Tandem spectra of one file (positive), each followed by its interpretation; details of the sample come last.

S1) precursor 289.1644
- main peaks, > 25 %: 151.073, 165.087 [C5H13N2O4+ loss of C5H8N4], 195.096, 196.099, 225.110 [C8H13N6O2+ loss of C2H8O2], 257.141
- other peaks, ≤ 25 %: 131.086, 152.075, 163.071 [C5H11N2O4+ loss of C5H10N4], 166.013, 171.011, 207.094, 227.130, 235.930, 239.124 [C9H15N6O2+ loss of CH6O2], 248.996, 258.067, 258.118 [C9H16N5O4+ loss of CH5N]
Annotation?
[M+H]+ of C10H20N6O4; best candidate, uncertain: COCN(CO)c1nc(N)nc(N(COC)COC)n1. A better scan would help confirm this. (p = 0.65). Retention time: 2.4 min.
Structure candidates for C10H20N6O4 [M+H]+, most likely first: COCN(CO)c1nc(N)nc(N(COC)COC)n1 (0.65); something else (0.35)

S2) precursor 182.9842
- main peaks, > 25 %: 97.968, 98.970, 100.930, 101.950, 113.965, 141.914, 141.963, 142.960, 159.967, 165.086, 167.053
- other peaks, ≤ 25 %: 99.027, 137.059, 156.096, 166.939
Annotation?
Reads as inorganic or metal-containing ion. A better scan would help confirm this. (p = 0.77). Retention time: 2.5 min.

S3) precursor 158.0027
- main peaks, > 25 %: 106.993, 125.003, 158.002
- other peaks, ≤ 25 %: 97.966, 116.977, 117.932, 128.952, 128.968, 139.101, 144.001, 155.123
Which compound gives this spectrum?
Reads as inorganic or metal-containing ion. A better scan would help confirm this. (p = 0.72). Retention time: 2.6 min.

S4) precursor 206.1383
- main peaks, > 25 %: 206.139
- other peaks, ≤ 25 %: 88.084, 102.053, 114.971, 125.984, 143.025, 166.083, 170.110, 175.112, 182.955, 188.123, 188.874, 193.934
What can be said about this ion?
Best ion formula, uncertain: C9H20NO4+. Retention time: 2.6 min.

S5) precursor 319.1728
- main peaks, > 25 %: 163.071 [C5H11N2O4+ loss of C6H12N4O], 181.086, 211.092, 225.110 [C8H13N6O2+ loss of C3H10O3], 257.136 [C9H17N6O3+ loss of C2H6O2], 287.147 [C10H19N6O4+ loss of CH4O]
- other peaks, ≤ 25 %: 90.062, 165.099, 166.097 [C8H12N3O+ loss of C3H11N3O4], 174.024, 207.096, 214.929, 239.118, 243.112, 255.117, 279.124, 297.977, 301.173
What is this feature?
Best ion formula, uncertain: C11H23N6O5+. (p = 0.57). Retention time: 2.7 min.
Structure candidates for C11H22N6O5 [M+H]+, most likely first: COCN(CO)c1nc(NCO)nc(N(COC)COC)n1 (0.10); COCNc1nc(N(CO)COC)nc(N(CO)COC)n1 (0.06); COCN(CO)c1nc(N(C)CO)nc(N(COC)OC)n1 (0.04); something else (0.80)

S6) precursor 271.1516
- main peaks, > 25 %: 165.087 [C6H9N6+ loss of C4H10O3], 195.098 [C7H11N6O+ loss of C3H8O2]
- other peaks, ≤ 25 %: 166.090, 195.059, 195.150, 196.105, 197.110, 199.990, 203.000, 229.211, 231.998, 235.132, 241.137, 248.884, 249.029, 253.254, 255.185, 271.152 [C10H19N6O3+ (precursor)]
What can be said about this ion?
Best ion formula, uncertain: C10H19N6O3+. Another ion of the same compound would help confirm this. (p = 0.73). Retention time: 2.8 min.

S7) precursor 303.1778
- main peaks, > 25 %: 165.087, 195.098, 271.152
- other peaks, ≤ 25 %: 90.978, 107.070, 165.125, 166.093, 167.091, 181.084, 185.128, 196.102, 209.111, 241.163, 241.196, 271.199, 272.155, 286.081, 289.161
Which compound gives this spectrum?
Ion formula C11H23N6O4+; adduct and structure open. Retention time: 2.8 min.

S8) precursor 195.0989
- main peaks, > 25 %: 165.088 [C8H14NaO2+ loss of CH2O], 195.097 [C9H16NaO3+ (precursor)]
- other peaks, ≤ 25 %: 165.118, 165.155, 176.961
What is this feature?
Best ion formula, uncertain: C9H16NaO3+. A better scan would help confirm this. (p = 0.83). Retention time: 2.8 min.

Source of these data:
Organism: Homo sapiens
Instrument: maXis
Preparation in this study: Saliva extracted with methanol-water (4:1); reverse-phase C18 LC-MS/MS, positive electrospray ionisation, maXis QTOF; features processed with MZmine2 and GNPS.
This injection: material: saliva; method: C18 reverse phase, ESI positive, maXis; dentition stage: Primary; clinical group: healthy, caries free; extract: methanol-water (4:1)
Data set: Children Saliva
MassIVE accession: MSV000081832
